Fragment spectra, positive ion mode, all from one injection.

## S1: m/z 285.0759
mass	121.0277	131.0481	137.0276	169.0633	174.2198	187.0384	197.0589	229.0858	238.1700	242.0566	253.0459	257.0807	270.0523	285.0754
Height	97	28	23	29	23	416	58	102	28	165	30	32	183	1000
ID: Tentatively Genkwanin, COc1cc(O)c2c(=O)cc(-c3ccc(O)cc3)oc2c1 or a related isomer (C16H12O5, [M+H]+). (p = 0.54). Eluted at 756 s.
Chance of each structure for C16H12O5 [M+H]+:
- 0.38 Genkwanin, COc1cc(O)c2c(=O)cc(-c3ccc(O)cc3)oc2c1
- 0.06 Prunetin, COc1cc(O)c2c(=O)c(-c3ccc(O)cc3)coc2c1
- 0.56 other
Assigned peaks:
- 121.0277 = C7H5O2+
- 131.0481 = C9H7O+
- 169.0633 = C12H9O+
- 187.0384 = C11H7O3+ (loss of C5H6O2)
- 197.0589 = C13H9O2+ (loss of C3H4O3)
- 229.0858 = C14H13O3+ (loss of C2O2)
- 242.0566 = C14H10O4+•
- 257.0807 = C15H13O4+ (loss of CO)
- 270.0523 = C15H10O5+•
- 285.0754 = C16H13O5+ (precursor)

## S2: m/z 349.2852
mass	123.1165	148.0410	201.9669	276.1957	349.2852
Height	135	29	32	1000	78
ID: Likely formula C21H36N2O2 ([M+H]+, ion C21H37N2O2+). (p = 0.75). Eluted at 758 s.
Chance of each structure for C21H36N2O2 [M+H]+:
- 0.08 C=C1CCCC2(C)CC3OC(=O)C(CNCCN(CC)CC)C3CC12
- 0.03 CCN(CC)CCNCC1C(=O)OC2CC3(C)CCCC(C)C3=CC21
- 0.89 other
Assigned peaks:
- 123.1165 = C9H15+
- 276.1957 = C17H26NO2+ (loss of C4H11N)
- 349.2852 = C21H37N2O2+ (precursor)

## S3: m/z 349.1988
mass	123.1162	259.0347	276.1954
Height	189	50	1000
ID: The ion is C18H30NaO5+. This ion alone may not settle the call. Eluted at 760 s.

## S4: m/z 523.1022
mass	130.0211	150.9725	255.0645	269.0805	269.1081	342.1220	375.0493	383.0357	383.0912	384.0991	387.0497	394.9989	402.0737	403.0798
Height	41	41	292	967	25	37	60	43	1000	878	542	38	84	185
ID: Ion formula probably C30H19O9+. A better scan would help confirm this. Eluted at 762 s.

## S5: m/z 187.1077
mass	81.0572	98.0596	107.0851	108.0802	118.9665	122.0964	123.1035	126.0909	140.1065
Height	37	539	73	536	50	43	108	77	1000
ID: Likely formula C8H14N2O3 ([M+H]+, ion C8H15N2O3+). Eluted at 763 s.

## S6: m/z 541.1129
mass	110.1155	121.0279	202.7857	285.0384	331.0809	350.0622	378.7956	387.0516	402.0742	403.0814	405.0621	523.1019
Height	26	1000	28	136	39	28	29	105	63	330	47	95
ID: Likely formula C30H20O10 ([M+H]+, ion C30H21O10+). (p = 0.86). Eluted at 764 s.
Assigned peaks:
- 121.0279 = C7H5O2+
- 285.0384 = C15H9O6+
- 523.1019 = C30H19O9+ (loss of H2O)

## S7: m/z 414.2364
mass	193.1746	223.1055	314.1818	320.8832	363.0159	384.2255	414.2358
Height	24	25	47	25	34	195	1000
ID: Likely formula C21H33N3O4 ([M+Na]+, ion C21H33N3NaO4+). This ion alone may not settle the call. (p = 0.89). Eluted at 767 s.
Assigned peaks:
- 314.1818 = C16H25N3NaO2+
- 384.2255 = C20H31N3NaO3+ (loss of CH2O)
- 414.2358 = C21H33N3NaO4+ (precursor)

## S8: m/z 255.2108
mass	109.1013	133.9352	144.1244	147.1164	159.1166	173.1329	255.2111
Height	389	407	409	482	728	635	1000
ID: Ion formula probably C19H27+. (p = 0.72). Eluted at 768 s.
Assigned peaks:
- 109.1013 = C8H13+
- 147.1164 = C11H15+
- 159.1166 = C12H15+ (loss of C7H12)
- 255.2111 = C19H27+ (precursor)

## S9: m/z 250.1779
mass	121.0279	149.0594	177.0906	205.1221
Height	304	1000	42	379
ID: The ion is C13H25NNaO2+. This ion alone may not settle the call. Some main peaks are unassigned, so the spectrum may be mixed. Eluted at 773 s.

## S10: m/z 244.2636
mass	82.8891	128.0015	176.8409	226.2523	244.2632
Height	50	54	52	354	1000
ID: Likely formula C15H33NO ([M+H]+, ion C15H34NO+). (p = 0.89). Eluted at 775 s.
Assigned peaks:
- 226.2523 = C15H32N+ (loss of H2O)
- 244.2632 = C15H34NO+ (precursor)

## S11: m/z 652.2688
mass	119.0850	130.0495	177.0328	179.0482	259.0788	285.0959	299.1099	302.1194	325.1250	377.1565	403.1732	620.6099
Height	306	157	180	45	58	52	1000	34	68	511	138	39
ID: Candidate ion formulas, none certain: C34H42N3O8S+ (96% of fragment height). Small ions: 130.0495 C5H8NO3+, 119.0850 C9H11+. Eluted at 776 s.

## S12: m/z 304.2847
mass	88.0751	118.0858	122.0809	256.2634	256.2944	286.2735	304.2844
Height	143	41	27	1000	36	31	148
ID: Tentatively N,N-bis(2-hydroxyethyl)tridecan-1-amine oxide, CCCCCCCCCCCCC[N+]([O-])(CCO)CCO or a related isomer (C17H37NO3, [M+H]+). (p = 0.66). Eluted at 776 s.
Chance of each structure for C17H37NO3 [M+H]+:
- 0.66 N,N-bis(2-hydroxyethyl)tridecan-1-amine oxide, CCCCCCCCCCCCC[N+]([O-])(CCO)CCO
- 0.34 other
Assigned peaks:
- 88.0751 = C4H10NO+
- 118.0858 = C5H12NO2+
- 256.2634 = C16H34NO+ (loss of CH4O2)
- 304.2844 = C17H38NO3+ (precursor)

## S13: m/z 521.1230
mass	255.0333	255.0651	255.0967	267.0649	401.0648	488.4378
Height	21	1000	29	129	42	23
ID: Ion formula probably C31H21O8+. (p = 0.77). Eluted at 777 s.
Assigned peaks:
- 255.0651 = C15H11O4+
- 267.0649 = C16H11O4+
- 401.0648 = C23H13O7+

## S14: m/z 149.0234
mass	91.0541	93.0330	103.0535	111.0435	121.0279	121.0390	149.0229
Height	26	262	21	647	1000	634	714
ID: The ion is C8H5O3+. Eluted at 777 s.

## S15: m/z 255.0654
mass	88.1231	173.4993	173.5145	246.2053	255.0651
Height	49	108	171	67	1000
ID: Ion formula probably C15H11O4+. Possibly formed in the source. Eluted at 780 s.

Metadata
MS platform: Orbitrap Fusion
Method: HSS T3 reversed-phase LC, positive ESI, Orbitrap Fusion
Run type: pooled QC
Data set: Sorghum Root Metabolomics
